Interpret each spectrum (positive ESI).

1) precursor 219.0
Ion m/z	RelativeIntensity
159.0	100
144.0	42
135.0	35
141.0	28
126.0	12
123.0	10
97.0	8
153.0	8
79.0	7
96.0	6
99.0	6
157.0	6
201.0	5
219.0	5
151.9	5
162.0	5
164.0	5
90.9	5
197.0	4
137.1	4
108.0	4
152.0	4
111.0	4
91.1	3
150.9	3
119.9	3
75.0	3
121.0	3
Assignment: Likely inorganic or metal-containing ion. A better scan would help confirm this. Retention time: 2.4 min.

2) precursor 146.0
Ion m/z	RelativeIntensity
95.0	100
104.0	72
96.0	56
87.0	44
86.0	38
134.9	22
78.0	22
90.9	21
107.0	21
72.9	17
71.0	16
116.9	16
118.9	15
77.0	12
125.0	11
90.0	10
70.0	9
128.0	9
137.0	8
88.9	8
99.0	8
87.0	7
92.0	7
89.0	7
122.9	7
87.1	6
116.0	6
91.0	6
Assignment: Likely inorganic or metal-containing ion. A better scan would help confirm this. Retention time: 2.4 min.

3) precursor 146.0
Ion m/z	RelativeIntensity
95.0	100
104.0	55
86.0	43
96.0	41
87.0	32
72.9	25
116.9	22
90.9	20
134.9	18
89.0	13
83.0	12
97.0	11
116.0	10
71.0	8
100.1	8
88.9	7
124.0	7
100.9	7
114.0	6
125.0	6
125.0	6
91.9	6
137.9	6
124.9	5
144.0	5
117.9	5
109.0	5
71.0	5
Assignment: Likely inorganic or metal-containing ion. A better scan would help confirm this. Retention time: 2.4 min.

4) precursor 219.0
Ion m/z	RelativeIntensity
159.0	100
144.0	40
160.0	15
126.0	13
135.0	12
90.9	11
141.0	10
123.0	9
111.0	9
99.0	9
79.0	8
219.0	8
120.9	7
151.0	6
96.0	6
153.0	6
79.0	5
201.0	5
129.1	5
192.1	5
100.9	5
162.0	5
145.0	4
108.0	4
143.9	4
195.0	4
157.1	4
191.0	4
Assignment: Likely inorganic or metal-containing ion. A better scan would help confirm this. Retention time: 2.4 min.

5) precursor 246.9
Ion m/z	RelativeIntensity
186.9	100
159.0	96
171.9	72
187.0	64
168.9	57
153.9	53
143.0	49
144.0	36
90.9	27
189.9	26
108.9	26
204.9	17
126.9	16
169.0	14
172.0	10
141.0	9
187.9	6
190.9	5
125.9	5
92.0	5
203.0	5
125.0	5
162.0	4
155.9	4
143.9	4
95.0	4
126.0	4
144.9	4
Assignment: Likely inorganic or metal-containing ion. A better scan would help confirm this. Retention time: 2.5 min.

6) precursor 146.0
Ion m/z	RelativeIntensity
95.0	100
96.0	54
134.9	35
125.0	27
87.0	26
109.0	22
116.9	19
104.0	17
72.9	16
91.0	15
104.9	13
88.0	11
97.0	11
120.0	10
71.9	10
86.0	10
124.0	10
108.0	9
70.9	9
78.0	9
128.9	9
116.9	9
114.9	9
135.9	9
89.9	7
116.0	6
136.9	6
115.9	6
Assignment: Likely inorganic or metal-containing ion. A better scan would help confirm this. Retention time: 2.5 min.

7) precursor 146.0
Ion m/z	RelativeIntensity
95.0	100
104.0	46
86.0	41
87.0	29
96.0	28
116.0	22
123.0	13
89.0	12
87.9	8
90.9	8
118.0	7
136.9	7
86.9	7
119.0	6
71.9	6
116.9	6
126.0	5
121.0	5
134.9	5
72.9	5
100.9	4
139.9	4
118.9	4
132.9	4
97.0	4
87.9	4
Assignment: Likely inorganic or metal-containing ion. A better scan would help confirm this. Retention time: 2.5 min.

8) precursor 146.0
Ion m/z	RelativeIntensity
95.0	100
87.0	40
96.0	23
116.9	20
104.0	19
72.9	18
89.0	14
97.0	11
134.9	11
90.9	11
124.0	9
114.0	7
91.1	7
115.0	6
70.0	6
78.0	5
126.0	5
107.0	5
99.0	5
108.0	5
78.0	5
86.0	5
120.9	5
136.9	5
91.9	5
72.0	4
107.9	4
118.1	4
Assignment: Likely inorganic or metal-containing ion. A better scan would help confirm this. Retention time: 2.6 min.

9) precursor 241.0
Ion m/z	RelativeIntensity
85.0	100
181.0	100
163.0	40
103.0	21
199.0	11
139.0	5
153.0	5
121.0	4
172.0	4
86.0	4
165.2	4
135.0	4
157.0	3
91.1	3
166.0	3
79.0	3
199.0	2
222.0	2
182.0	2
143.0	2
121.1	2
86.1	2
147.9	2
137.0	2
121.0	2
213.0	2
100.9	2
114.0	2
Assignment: Likely inorganic or metal-containing ion. Retention time: 2.6 min.

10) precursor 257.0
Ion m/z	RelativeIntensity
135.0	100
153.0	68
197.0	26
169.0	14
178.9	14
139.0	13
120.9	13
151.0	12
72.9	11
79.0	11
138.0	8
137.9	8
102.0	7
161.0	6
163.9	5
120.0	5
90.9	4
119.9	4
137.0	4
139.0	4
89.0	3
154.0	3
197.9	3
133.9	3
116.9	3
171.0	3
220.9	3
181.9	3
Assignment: Likely inorganic or metal-containing ion. Retention time: 2.6 min.

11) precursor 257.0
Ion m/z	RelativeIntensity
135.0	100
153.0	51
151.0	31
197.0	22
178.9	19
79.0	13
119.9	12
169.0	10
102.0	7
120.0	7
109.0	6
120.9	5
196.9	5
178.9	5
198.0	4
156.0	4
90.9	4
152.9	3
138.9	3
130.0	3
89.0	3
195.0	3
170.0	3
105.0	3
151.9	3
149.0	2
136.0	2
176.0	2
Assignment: Likely inorganic or metal-containing ion. Retention time: 2.6 min.

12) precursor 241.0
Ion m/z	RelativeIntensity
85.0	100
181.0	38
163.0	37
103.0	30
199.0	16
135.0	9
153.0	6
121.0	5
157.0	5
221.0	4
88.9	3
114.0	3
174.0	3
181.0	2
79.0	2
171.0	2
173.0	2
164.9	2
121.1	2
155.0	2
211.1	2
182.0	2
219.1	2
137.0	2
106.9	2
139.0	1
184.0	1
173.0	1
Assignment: Likely inorganic or metal-containing ion. Retention time: 2.6 min.

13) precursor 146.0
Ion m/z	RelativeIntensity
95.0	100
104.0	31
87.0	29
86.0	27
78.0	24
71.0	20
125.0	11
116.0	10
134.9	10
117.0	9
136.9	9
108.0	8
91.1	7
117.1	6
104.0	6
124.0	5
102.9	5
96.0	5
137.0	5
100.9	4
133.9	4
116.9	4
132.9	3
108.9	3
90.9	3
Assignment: Likely inorganic or metal-containing ion. A better scan would help confirm this. Retention time: 2.7 min.

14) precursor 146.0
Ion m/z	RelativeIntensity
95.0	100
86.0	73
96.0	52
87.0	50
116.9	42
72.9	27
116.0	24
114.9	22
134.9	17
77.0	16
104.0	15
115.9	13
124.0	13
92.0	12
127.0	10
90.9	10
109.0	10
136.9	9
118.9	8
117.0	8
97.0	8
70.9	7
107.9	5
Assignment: Likely inorganic or metal-containing ion. A better scan would help confirm this. Retention time: 2.7 min.

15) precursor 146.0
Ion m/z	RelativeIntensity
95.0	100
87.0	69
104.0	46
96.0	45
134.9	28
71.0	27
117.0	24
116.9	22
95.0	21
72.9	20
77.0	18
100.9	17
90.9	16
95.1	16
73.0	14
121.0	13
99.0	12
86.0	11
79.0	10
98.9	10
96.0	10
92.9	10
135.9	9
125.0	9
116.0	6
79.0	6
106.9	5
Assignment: Likely inorganic or metal-containing ion. A better scan would help confirm this. Retention time: 2.7 min.

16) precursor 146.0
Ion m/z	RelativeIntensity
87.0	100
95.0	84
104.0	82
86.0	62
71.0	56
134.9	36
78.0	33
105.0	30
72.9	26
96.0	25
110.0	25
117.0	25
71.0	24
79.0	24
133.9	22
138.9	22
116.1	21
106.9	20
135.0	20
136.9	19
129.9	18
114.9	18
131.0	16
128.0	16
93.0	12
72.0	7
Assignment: Likely inorganic or metal-containing ion. A better scan would help confirm this. Retention time: 2.7 min.

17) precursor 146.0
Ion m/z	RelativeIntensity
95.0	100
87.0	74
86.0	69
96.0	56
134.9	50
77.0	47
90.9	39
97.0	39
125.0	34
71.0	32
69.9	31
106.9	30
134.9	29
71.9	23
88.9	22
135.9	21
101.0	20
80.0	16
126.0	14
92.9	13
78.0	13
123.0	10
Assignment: Likely inorganic or metal-containing ion. A better scan would help confirm this. Retention time: 2.8 min.

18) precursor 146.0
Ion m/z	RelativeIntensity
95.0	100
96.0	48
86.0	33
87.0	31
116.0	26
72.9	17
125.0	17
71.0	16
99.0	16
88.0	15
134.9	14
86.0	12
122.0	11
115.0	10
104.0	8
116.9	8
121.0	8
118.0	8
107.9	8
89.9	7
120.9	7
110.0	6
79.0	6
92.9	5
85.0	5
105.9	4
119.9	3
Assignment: Likely inorganic or metal-containing ion. A better scan would help confirm this. Retention time: 2.8 min.

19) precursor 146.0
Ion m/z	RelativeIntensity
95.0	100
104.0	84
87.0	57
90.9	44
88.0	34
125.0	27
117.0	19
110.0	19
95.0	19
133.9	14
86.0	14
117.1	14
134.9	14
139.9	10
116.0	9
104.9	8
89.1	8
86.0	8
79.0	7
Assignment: Likely inorganic or metal-containing ion. A better scan would help confirm this. Retention time: 2.8 min.

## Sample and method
Instrument: Maxis II HD Bruker q-TOF
Sample: run type: blank
Study: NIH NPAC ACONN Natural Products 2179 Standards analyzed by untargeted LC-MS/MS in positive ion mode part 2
